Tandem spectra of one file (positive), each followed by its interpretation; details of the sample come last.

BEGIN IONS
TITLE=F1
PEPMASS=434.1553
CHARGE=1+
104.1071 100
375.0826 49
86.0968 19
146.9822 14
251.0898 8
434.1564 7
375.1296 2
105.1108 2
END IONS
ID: Mass differences fit C3H9N to 375.0826. A weak lead: LPC 8:2;O2, C16H30NO9P, [M+Na]+. This ion alone may not settle the call. Observed at 29 s.

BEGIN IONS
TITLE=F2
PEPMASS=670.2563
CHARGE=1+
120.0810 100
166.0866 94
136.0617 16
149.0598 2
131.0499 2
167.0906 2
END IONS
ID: Small ions: 136.0617 C5H6N5+, 120.0810 C8H10N+. Commonly read as 136.0617 (protonated adenine), 120.0810 (phenylalanine immonium), though other structures fit. Observed at 29 s.

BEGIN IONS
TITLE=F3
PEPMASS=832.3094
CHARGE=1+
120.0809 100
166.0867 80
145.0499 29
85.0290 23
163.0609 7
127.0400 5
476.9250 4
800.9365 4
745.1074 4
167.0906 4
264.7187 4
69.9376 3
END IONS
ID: Fragments: 166.0867 C9H12NO2+, 120.0809 C8H10N+. Ion formula probably C33H54NO23+. Observed at 29 s.

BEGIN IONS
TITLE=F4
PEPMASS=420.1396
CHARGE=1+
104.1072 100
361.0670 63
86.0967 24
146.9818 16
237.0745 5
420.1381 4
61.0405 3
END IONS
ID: Mass differences fit C3H9N to 361.0670. Ion formula probably C17H23N3NaO8+. This ion alone may not settle the call. Observed at 29 s.

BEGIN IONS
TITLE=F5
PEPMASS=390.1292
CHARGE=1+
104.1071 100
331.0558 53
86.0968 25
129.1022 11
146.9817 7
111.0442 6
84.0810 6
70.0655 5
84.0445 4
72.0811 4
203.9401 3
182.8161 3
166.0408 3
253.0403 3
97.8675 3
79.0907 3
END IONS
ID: Mass differences fit C3H9N to 331.0558. Ion formula probably C16H21N3NaO7+. This ion alone may not settle the call. Observed at 30 s.

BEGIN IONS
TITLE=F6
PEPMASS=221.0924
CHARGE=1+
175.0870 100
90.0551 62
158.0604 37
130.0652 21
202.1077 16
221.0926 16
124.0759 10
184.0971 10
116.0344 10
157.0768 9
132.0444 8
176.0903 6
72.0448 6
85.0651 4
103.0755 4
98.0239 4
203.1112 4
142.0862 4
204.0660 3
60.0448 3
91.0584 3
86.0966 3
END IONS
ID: Mass differences fit CH2O2 to 175.0870. Fragment formulas: 175.0870 C10H11N2O+, 90.0551 C3H8NO2+. Tentatively Oxindolylalanine, NC(CC1C(=O)Nc2ccccc21)C(=O)O (C11H12N2O3, [M+H]+). Observed at 30 s.
Ranked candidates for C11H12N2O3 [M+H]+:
  Oxindolylalanine, NC(CC1C(=O)Nc2ccccc21)C(=O)O, p=0.56
  2-(3-amino-2-oxo-3,4-dihydro-1H-quinolin-4-yl)acetic acid, NC1C(=O)Nc2ccccc2C1CC(=O)O, p=0.04
  2-amino-3-(3-hydroxyindol-3-yl)propanoic acid, NC(CC1(O)C=Nc2ccccc21)C(=O)O, p=0.04
  O=C(O)C1CC2(O)c3ccccc3NC2N1, p=0.04
  other, p=0.32

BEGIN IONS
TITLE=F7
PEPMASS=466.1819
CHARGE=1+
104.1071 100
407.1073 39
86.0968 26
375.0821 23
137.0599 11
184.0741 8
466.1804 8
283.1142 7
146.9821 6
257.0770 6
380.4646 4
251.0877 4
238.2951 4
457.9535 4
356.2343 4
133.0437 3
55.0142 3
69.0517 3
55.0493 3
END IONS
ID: A weak lead: LPC 9:1;O3, C17H34NO10P, [M+Na]+. Observed at 30 s.

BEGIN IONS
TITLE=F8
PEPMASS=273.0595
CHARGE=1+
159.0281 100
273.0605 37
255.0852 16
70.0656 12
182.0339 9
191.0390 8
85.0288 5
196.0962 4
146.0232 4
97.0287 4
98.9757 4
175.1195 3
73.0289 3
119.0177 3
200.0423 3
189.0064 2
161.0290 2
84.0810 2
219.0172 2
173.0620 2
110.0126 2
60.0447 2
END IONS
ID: Fragment formulas: 159.0281 C5H4N4NaO+, 85.0288 C4H5O2+, 70.0656 C4H8N+. C10H10N4NaO4+; most likely C10H10N4O4 as [M+Na]+. No structure assigned. Observed at 31 s.
Ranked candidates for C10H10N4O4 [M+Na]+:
  O=c1[nH]cnc2c1ncn2C1OC(CO)C2OC21, p=0.09
  O=c1[nH]cnc2c1ncn2C1OC(CO)=CC1O, p=0.03
  other, p=0.88

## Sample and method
Organism or sample type: Mus musculus
MS platform: Q Exactive
Method: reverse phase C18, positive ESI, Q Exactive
Material: pancreas
Extract: methanol-water (1:1)
Dataset: ABX 3D Mouse Plates 1-16
Accession: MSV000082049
